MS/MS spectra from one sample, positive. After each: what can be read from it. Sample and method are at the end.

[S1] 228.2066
55.0544 11 C4H7+
57.0699 11 C4H9+
59.0493 33 C3H7O+
67.0542 18 C5H7+
69.0334 6 C4H5O+
69.0698 10 C5H9+
72.0807 69 C4H10N+
81.0698 8 C6H9+
83.0489 12 C5H7O+
85.0646 20 C5H9O+
95.0489 22 C6H7O+
95.0852 12 C7H11+
97.0647 7 C6H9O+
107.0853 7 C8H11+
109.1011 16 C8H13+
113.0594 44
115.0751 40
123.1164 11 C9H15+
125.0958 76 C8H13O+
127.0752 7
139.0390 9
139.0751 11
139.1115 14 C9H15O+
151.1114 100
153.0907 7
153.1272 7 C10H17O+
156.1379 46 C9H18NO+
161.0806 10
167.0700 9
168.0743 8
169.1218 92
183.1488 52 C10H19N2O+
197.1168 20
209.1169 38
210.1202 36
211.1332 16
Annotation: The ion is C12H26N3O+. This scan alone may not settle the call. (p = 0.94). RT = 3.6 min

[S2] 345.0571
57.0701 5 C4H9+
81.0697 6 C6H9+
95.0489 16 C6H7O+
95.0854 6 C7H11+
102.0911 28
107.0852 6 C8H11+
109.1010 15
121.1009 5
123.0438 17 C7H7O2+
123.1165 7
151.0726 6
155.0698 9 C8H11O3+
177.0884 6
179.1063 5
183.1020 4
187.1481 4
189.1635 6
190.1335 9
191.0697 12 C11H11O3+
191.1791 5
217.0855 16 C13H13O3+
219.0647 24 C12H11O4+
243.0647 10 C14H11O4+
244.1534 5
245.0435 5 C13H9O5+
261.0752 48 C14H13O5+
263.0549 11 C13H11O6+
269.0445 5 C15H9O5+
277.0541 5
287.0541 11 C15H11O6+
295.2046 6
305.0647 8 C15H13O7+
313.2158 5
327.0469 17 C15H12NaO7+
327.2313 4
345.0570 100 C15H14NaO8+ precursor
Annotation: Ion C15H14NaO8+, likely [M+Na]+ of C15H14O8; structure open. This scan alone may not settle the call. (p = 0.74). RT = 3.6 min

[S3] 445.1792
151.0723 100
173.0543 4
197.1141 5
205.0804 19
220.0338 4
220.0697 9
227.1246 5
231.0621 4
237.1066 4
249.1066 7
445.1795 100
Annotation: Not annotated. RT = 3.5 min

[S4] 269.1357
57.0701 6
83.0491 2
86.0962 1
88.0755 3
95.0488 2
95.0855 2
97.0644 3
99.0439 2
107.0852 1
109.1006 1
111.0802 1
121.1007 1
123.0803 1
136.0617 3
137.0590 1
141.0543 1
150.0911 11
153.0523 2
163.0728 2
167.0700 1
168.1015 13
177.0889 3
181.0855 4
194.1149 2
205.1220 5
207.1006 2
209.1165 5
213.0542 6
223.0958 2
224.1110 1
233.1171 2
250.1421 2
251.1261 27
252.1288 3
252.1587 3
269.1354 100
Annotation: Ion formula probably C12H22NaO5+. This ion alone may not settle the call. RT = 3.5 min

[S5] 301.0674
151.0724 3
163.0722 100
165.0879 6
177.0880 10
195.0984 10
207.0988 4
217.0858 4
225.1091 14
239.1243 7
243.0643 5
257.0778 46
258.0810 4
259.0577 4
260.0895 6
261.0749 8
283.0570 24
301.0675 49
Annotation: Ion C14H14NaO6+, likely [M+Na]+ of C14H14O6; structure open. RT = 3.5 min

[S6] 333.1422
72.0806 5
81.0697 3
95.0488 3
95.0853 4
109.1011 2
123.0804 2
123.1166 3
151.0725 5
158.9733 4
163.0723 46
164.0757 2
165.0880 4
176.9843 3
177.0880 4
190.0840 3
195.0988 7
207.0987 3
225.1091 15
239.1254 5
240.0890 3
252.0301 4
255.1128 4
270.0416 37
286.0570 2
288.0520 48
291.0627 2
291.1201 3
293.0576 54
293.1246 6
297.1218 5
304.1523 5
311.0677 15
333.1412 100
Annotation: Small ions: 123.1166 C9H15+, 95.0853 C7H11+, 81.0697 C6H9+, 72.0806 C4H10N+. RT = 3.6 min

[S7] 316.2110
59.0493 1
90.0548 2 C3H8NO2+
102.0912 2 C5H12NO+
123.0802 1
135.0437 2 C8H7O2+
141.1145 2
145.0280 2 C9H5O2+
163.0386 35 C9H7O3+
164.0419 3
165.0654 1
170.1171 18 C9H16NO2+
202.1434 1
216.1226 1
268.1901 32 C15H26NO3+
269.1935 3
274.9978 1
275.1248 1
284.1844 1
298.1541 1
298.2004 4 C16H28NO4+
316.2109 100 C16H30NO5+ precursor
Annotation: Ion formula probably C16H30NO5+. (p = 0.65). RT = 3.6 min

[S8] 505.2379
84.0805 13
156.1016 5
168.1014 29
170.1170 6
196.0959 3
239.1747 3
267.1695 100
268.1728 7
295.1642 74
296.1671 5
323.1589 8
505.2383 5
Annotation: Tentative formulas, best first: C22H37N2O11+ (score 0.88, explains 89%). Top candidate: [M+H]+ of C22H36N2O11. Assuming C22H37N2O11+: main product ions: 323.1589 C16H23N2O5+, 295.1642 C15H23N2O4+, 267.1695 C14H23N2O3+, 170.1170 C9H16NO2+, 168.1014 C9H14NO2+, 156.1016 C8H14NO2+, 84.0805 C5H10N+. RT = 3.7 min

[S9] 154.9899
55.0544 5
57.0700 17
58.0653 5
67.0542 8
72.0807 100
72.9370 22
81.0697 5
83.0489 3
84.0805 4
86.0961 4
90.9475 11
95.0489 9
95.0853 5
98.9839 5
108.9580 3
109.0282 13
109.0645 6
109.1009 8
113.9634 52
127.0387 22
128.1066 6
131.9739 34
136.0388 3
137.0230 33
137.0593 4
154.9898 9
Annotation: Likely iron adduct ion: FeC4H7N2O+. (p = 0.94). RT = 3.6 min

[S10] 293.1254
121.0882 2
136.0754 8 C8H10NO+
164.0700 6 C9H10NO2+
179.0936 22 C10H13NO2+•
201.0905 4 C13H13O2+
211.0748 2
213.0906 3 C14H13O2+
229.0853 13
231.1008 3
233.1028 2
236.0549 26 C12H9N2NaO2+•
237.0591 2
239.0698 4
257.0801 56
258.0836 5
262.1431 20
274.1406 11
275.0907 21
275.1384 2
276.0949 2
293.1254 100 C16H18N2NaO2+ precursor
Annotation: Tentatively Quinolactacin A, CCC(C)C1N=C(O)c2c1n(C)c1ccccc1c2=O (C16H18N2O2, [M+Na]+). (p = 0.61). RT = 3.5 min.
Chance of each structure for C16H18N2O2 [M+Na]+: Quinolactacin A, CCC(C)C1N=C(O)c2c1n(C)c1ccccc1c2=O (0.61); Quinolactacin E, CC(C)CC1NC(=O)c2c1n(C)c1ccccc1c2=O (0.05); none of these (0.34)

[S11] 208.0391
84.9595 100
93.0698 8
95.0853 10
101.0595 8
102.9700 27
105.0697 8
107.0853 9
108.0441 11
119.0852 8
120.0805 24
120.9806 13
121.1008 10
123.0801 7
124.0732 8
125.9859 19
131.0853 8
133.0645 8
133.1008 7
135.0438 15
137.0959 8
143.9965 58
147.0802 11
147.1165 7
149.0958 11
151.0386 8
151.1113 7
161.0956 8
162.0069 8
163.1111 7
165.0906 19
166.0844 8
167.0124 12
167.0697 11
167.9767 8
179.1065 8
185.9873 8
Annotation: Unknown. RT = 3.6 min

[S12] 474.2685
76.0755 9 C3H10NO+
81.0697 7 C6H9+
84.0806 8 C5H10N+
116.1067 100 C6H14NO+
117.1101 3
123.1165 18 C9H15+
142.1223 5 C8H16NO+
145.0491 4
159.0648 6 C7H11O4+
474.2690 23 C23H40NO9+ precursor
Annotation: Ion formula probably C23H40NO9+. (p = 0.51). RT = 3.6 min

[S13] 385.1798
185.0542 4
188.0538 4
217.0804 12 C6H11N5O4+•
240.1955 5
249.1065 6 C8H14N6NaO2+
261.1065 22
263.1221 40 C9H16N6NaO2+
264.1249 3
279.1165 3
293.1326 100 C10H18N6NaO3+
294.1360 7
323.1428 47 C11H20N6NaO4+
324.1451 3
337.1585 20 C12H22N6NaO4+
345.0570 24
355.1691 19 C12H24N6NaO5+
385.1779 16 C13H26N6NaO6+ precursor
Annotation: Tentatively COCN(CO)c1nc(N(CO)COC)nc(N(COC)COC)n1 (C13H26N6O6, [M+Na]+). (p = 0.52). RT = 3.5 min.
Chance of each structure for C13H26N6O6 [M+Na]+: COCN(CO)c1nc(N(CO)COC)nc(N(COC)COC)n1 (0.52); COCN(COC)c1nc(N(CO)CO)nc(N(COC)COC)n1 (0.10); none of these (0.38)

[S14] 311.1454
57.0688 4
81.0682 3
95.0836 3
139.0386 6 C7H7O3+
150.0910 6
168.0779 3
194.0808 3
205.0849 4
207.1006 6 C12H15O3+
212.9715 5
226.9505 4
230.9818 6
249.1097 3
265.1065 8
267.1221 13
269.1362 9 C12H22NaO5+
282.1118 5
293.1352 100 C14H22NaO5+
293.2090 16
294.1392 9
311.1459 64 C14H24NaO6+ precursor
Annotation: Ion formula probably C14H24NaO6+. (p = 0.82). RT = 3.6 min

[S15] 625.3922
100.1120 12 C6H14N+
146.1171 6 C7H16NO2+
160.1122 3
188.1433 4
373.1897 7
391.2003 9 C24H27N2O3+
431.2318 56
432.2345 8
449.2423 100 C27H33N2O4+
450.2455 15
462.2767 6 C33H36NO+
467.2521 36 C27H35N2O5+
468.2573 8
576.3378 20
594.3529 25 C34H48N3O6+
595.3544 7
625.3939 51 C35H53N4O6+ precursor
Annotation: Ion C35H53N4O6+, likely [M+H]+ of C35H52N4O6; structure open. (p = 0.83). RT = 3.6 min.
Chance of each structure for C35H52N4O6 [M+H]+: Citrinadin A, CNC12CN3C(C)CC(OC(=O)C(C(C)C)N(C)C)CC3CC1(O)C(C)(C)C1(C2)C(=O)Nc2c(C(=O)C3OC3(C)C)cccc21 (0.43); CCC(C)C(NC)C(=O)OC1CC(C)N2CC3(NC)CC4(C(=O)Nc5c(C(=O)C6OC6(C)C)cccc54)C(C)(C)C3(O)CC2C1 (in silico) (0.03); none of these (0.54)

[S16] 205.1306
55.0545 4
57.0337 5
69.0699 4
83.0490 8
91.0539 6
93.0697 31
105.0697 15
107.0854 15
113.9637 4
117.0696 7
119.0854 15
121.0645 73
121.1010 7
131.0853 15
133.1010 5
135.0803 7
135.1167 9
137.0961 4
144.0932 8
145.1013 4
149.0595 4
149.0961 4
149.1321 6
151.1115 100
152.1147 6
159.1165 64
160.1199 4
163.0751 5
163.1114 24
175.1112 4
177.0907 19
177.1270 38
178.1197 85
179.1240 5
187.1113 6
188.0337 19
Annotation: Precursor loses HCN to 178.1197. Small ions: 151.1115 C10H15O+, 135.1167 C10H15+, 121.1010 C9H13+, 107.0854 C8H11+, 93.0697 C7H9+, 83.0490 C5H7O+, 57.0337 C3H5O+. RT = 3.6 min

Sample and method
Species: Alternaria
Acquired on: Q Exactive
Study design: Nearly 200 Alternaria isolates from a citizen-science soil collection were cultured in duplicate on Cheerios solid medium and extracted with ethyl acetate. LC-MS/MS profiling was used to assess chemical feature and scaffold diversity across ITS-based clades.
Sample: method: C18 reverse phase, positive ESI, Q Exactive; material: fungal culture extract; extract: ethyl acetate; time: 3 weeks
Project: Chemical and Genetic Fungal Diversity
MassIVE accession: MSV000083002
